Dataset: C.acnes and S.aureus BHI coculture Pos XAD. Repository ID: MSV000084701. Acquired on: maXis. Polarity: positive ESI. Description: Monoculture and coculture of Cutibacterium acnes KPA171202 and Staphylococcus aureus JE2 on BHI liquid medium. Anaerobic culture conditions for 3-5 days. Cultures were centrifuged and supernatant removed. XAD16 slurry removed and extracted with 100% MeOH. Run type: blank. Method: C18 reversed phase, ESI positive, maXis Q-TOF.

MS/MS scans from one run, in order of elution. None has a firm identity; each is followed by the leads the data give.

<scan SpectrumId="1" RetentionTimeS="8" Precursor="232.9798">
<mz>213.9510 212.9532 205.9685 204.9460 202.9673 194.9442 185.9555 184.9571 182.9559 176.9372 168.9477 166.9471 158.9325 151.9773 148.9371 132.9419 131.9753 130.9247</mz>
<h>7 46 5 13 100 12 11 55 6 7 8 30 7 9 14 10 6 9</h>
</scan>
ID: Likely inorganic or metal-containing ion.

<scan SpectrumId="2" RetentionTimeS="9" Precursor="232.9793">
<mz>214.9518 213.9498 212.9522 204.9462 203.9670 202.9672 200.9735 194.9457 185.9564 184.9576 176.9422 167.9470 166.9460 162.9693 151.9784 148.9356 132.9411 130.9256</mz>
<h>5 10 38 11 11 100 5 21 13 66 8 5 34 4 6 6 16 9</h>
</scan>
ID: Likely inorganic or metal-containing ion.

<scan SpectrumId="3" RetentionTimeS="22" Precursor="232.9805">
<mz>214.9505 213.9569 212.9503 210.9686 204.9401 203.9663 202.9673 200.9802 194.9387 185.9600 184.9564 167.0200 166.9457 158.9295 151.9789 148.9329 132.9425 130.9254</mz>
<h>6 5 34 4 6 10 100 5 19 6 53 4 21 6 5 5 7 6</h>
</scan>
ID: Likely inorganic or metal-containing ion.

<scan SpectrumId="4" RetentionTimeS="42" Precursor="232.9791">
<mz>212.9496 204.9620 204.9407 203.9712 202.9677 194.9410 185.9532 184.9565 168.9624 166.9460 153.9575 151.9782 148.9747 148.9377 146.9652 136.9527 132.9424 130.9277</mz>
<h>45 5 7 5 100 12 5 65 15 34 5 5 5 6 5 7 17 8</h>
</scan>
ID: Likely inorganic or metal-containing ion.

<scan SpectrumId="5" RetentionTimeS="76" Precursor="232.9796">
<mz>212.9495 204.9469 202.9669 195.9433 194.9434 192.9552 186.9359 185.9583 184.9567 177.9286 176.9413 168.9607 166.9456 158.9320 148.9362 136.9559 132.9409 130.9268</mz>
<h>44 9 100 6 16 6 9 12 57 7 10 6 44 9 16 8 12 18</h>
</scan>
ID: Likely inorganic or metal-containing ion.

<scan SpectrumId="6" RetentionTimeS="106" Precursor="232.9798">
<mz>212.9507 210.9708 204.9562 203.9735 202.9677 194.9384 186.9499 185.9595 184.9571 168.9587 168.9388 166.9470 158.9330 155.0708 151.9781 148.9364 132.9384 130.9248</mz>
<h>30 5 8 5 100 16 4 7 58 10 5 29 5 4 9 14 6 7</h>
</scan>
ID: Likely inorganic or metal-containing ion.

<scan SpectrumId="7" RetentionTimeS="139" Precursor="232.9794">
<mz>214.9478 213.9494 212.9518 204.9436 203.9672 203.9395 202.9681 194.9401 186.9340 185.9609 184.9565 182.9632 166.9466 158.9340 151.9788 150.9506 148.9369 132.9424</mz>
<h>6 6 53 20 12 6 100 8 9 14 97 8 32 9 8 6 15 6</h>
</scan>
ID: Likely inorganic or metal-containing ion.

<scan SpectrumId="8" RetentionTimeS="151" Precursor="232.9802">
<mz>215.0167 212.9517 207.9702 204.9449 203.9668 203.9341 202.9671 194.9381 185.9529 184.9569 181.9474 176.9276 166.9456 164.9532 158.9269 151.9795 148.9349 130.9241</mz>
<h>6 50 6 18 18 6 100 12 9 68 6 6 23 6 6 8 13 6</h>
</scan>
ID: Likely inorganic or metal-containing ion.

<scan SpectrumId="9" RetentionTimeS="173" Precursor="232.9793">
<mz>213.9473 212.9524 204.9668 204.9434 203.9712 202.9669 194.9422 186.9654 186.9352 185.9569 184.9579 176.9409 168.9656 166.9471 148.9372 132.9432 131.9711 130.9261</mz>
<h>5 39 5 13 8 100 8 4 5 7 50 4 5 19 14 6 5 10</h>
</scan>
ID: Likely inorganic or metal-containing ion.

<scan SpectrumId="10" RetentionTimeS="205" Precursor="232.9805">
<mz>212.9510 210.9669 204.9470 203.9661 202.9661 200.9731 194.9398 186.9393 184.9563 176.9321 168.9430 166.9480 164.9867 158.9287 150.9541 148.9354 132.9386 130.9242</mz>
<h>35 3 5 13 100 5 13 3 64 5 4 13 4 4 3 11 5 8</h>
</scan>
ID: Likely inorganic or metal-containing ion.

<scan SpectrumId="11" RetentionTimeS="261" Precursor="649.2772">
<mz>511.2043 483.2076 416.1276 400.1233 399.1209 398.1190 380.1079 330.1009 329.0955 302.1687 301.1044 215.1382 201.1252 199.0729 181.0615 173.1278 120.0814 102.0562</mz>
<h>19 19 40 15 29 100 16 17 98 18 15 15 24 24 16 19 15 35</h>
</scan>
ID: Low-mass fragments fit 120.0814 C8H10N+.

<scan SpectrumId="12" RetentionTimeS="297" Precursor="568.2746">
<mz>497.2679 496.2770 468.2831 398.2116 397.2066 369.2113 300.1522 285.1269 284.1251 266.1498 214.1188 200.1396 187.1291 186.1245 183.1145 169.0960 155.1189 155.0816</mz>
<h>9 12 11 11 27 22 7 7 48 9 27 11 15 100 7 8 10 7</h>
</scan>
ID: Not annotated.

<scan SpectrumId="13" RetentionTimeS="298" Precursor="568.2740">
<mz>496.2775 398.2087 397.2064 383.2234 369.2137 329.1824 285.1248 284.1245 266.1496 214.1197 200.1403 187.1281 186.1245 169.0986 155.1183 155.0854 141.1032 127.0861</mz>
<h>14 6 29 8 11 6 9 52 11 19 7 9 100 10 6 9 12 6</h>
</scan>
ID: Low-mass fragments fit 155.1183 C8H15N2O+, 155.0854 C12H11+.

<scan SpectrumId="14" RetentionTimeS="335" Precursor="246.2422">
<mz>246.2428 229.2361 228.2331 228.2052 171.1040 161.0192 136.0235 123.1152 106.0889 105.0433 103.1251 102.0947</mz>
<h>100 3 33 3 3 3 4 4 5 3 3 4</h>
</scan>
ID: The ion is C14H32NO2+. This scan alone may not settle the call.

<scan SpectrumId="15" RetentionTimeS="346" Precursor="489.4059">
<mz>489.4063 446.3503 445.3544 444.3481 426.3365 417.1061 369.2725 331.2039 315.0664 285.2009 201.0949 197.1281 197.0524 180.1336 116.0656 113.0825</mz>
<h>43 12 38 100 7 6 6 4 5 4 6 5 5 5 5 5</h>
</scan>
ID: Neutral losses: C2H7N to 444.3481. Ranked ion formulas (unconfirmed): C30H53N2O3+, score 0.08.

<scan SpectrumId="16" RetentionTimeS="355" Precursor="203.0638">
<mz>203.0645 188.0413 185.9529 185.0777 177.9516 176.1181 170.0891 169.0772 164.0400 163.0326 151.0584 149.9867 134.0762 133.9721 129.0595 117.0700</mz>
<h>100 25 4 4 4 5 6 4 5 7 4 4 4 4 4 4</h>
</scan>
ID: Tentative composition C11H11N2S+. The call may need more than this one scan.

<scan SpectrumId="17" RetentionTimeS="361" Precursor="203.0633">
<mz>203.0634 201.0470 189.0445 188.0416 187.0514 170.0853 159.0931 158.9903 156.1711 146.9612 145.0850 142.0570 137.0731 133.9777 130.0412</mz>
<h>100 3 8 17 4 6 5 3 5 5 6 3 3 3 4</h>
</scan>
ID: Tentative composition C11H11N2S+.

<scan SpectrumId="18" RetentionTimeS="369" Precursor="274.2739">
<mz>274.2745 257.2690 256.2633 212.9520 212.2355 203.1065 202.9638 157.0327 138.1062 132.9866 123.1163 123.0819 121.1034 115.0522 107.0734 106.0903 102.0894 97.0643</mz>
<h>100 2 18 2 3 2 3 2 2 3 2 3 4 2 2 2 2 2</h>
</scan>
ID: Likely formula C16H35NO2 ([M+H]+, ion C16H36NO2+).

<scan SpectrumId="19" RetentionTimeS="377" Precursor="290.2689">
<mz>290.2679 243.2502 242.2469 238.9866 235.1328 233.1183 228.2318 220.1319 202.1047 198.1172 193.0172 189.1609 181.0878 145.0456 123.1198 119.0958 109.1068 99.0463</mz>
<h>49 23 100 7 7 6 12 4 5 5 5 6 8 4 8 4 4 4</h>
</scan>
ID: Tentative composition C16H36NO3+.
Annotated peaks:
  228.2318 C14H30NO+ loss of C2H6O2
  242.2469 C15H32NO+ loss of CH4O2
  290.2679 C16H36NO3+ precursor

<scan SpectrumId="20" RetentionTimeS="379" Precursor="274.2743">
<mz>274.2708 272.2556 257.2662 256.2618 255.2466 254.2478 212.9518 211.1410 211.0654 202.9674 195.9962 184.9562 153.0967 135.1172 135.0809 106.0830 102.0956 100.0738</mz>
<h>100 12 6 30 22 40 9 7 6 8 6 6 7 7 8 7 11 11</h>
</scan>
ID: No confident match or formula.

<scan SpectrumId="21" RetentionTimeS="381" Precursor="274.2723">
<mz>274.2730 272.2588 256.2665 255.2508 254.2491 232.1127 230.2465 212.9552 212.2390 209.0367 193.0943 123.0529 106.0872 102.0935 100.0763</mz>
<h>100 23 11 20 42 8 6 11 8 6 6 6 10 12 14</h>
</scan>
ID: The ion is C16H36NO2+. This scan alone may not settle the call.

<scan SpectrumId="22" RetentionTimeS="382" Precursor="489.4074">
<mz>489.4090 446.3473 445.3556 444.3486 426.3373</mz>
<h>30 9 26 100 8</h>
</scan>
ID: Neutral losses: C2H7N to 444.3486. Ranked ion formulas (unconfirmed): C27H57N2O3S+, score 0.09.

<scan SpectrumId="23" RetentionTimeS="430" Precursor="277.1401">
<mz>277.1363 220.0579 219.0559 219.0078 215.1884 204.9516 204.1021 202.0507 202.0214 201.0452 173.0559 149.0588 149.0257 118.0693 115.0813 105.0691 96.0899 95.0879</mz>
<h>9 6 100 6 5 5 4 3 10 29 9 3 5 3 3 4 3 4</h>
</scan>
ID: Tentative composition C14H22NaO4+. This ion alone may not settle the call. Much of the strong signal is not assigned to this ion.

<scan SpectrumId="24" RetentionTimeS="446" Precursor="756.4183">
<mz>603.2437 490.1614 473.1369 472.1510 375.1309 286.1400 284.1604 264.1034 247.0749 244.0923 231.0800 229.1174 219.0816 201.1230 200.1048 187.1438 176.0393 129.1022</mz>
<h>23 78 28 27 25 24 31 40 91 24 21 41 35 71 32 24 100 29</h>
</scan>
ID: Low-mass fragments fit 129.1022 C6H13N2O+.

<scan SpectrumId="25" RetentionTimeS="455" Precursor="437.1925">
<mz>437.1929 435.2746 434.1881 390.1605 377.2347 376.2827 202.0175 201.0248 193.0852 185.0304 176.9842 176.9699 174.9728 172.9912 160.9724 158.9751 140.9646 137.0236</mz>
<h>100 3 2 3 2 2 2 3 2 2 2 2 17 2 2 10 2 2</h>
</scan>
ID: Tentative composition C24H30NaO6+. This ion alone may not settle the call.
